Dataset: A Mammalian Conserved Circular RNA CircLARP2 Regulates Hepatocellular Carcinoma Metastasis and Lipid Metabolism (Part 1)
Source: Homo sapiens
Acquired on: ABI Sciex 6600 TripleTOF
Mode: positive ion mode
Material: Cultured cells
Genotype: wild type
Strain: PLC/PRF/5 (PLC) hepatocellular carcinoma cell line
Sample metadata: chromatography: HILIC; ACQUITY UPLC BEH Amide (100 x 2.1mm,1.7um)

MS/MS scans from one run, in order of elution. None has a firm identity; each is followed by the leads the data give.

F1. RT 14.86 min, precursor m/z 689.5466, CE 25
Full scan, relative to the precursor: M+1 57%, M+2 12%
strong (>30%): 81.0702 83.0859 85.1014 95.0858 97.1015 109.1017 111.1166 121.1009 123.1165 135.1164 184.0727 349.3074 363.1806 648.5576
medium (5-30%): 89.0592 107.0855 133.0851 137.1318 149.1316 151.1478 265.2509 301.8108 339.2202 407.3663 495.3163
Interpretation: Small ions: 151.1478 C11H19+, 135.1164 C10H15+, 123.1165 C9H15+, 121.1009 C9H13+, 111.1166 C8H15+, 109.1017 C8H13+, 107.0855 C8H11+, 97.1015 C7H13+, 95.0858 C7H11+, 89.0592 C4H9O2+, 85.1014 C6H13+, 83.0859 C6H11+, 81.0702 C6H9+.

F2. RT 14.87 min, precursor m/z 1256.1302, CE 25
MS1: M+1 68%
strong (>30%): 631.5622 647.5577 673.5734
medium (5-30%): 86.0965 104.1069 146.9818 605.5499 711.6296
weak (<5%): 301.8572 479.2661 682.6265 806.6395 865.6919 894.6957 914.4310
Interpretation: Small ions: 104.1069 C5H14NO+, 86.0965 C5H12N+.

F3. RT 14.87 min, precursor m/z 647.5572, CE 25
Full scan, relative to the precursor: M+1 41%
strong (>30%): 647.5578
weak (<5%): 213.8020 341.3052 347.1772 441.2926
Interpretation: The ion is C39H76NaO5+. Another ion of the same compound would help confirm this.

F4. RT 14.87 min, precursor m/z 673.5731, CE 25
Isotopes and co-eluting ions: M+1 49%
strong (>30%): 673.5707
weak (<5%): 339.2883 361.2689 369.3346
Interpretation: The ion is C41H78NaO5+. Another ion of the same compound would help confirm this.

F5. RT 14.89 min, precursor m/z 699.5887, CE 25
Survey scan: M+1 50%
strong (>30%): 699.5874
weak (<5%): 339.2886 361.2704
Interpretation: Ion formula probably C43H80NaO5+.
Fragment ions: 339.2886 = C21H39O3+ | 361.2704 = C21H38NaO3+ | 699.5874 = C43H80NaO5+ precursor

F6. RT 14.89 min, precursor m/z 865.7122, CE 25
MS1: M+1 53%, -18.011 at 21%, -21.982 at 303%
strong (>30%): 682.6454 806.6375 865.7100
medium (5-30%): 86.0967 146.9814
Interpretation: A weak lead: SM 44:1;O2, C49H99N2O6P, [M+Na]+. (p = 0.60).
Fragment ions: 86.0967 = C5H12N+ | 146.9814 = C2H5NaO4P+ | 682.6454 = C44H85NNaO2+ (loss of C5H14NO4P) | 806.6375 = C46H90NNaO6P+ (loss of C3H9N) | 865.7100 = C49H99N2NaO6P+ precursor

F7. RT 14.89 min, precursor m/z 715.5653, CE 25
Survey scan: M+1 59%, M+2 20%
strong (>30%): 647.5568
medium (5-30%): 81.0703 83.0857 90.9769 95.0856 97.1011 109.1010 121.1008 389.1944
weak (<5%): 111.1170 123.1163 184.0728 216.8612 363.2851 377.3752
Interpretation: Small ions: 121.1008 C9H13+, 109.1010 C8H13+, 97.1011 C7H13+, 95.0856 C7H11+, 83.0857 C6H11+, 81.0703 C6H9+.

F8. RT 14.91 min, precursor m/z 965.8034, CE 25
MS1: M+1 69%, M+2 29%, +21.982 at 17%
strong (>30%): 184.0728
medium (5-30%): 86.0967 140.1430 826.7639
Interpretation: Small ions: 140.1430 C9H18N+, 86.0967 C5H12N+.
